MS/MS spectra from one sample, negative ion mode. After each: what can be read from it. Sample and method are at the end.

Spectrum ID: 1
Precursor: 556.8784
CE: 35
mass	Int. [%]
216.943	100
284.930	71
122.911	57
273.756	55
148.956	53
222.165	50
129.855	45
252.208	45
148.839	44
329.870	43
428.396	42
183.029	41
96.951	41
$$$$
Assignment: Reads as inorganic or metal-containing ion. tR 43 s.

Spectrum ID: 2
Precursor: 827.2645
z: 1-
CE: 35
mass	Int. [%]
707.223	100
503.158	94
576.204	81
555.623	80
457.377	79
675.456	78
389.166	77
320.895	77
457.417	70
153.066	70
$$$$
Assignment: Tentative composition C30H51O26-. Much of the strong signal is not assigned to this ion. tR 96 s.

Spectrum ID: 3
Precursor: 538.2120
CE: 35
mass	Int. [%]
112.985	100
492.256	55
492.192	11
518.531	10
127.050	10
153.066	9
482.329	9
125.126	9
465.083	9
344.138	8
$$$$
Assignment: No annotation. The spectrum may be mixed. tR 100 s.

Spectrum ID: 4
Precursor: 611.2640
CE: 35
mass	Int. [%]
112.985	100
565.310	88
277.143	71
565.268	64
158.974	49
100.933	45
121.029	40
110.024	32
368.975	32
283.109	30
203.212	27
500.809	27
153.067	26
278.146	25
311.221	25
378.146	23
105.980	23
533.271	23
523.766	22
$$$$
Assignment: No annotation. tR 101 s.

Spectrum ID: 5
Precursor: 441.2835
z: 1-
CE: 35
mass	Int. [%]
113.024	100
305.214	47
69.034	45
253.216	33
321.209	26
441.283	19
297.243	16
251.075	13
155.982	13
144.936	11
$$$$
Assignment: No annotation. tR 127 s.

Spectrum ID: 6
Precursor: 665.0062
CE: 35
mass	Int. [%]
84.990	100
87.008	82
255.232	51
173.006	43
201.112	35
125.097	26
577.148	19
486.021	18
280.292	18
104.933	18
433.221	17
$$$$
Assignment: Unknown. tR 130 s.

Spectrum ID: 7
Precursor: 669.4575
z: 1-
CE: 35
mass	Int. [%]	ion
669.456	100	C37H65O10- precursor
125.097	34	C8H13O-
255.232	26	C16H31O2-
187.097	26	C9H15O4-
261.133	10	C12H21O6-
499.362	9	C28H51O7- (loss of C9H14O3)
431.227	7	C21H35O9-
243.123	6	C12H19O5-
97.065	2	C6H9O-
225.112	1
123.081	1
413.216	1
115.076	1
201.112	1
$$$$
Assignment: Tentative composition C37H65O10-. tR 143 s.

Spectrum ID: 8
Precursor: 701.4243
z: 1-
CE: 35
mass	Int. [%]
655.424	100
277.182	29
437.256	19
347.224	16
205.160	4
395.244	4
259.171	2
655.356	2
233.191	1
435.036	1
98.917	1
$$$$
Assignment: Tentative composition C40H61O10-. This ion alone may not settle the call. tR 144 s.

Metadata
Source: Homo sapiens
Mass spectrometer: Obitrap ID-X Tribrid
Clinical group: deceased body donor
Material: tibial bone
Method: HILIC, negative ESI, metabolomics
Decomposition stage: Fresh
Time: 2-10 days (fresh, pre-placement)
Study: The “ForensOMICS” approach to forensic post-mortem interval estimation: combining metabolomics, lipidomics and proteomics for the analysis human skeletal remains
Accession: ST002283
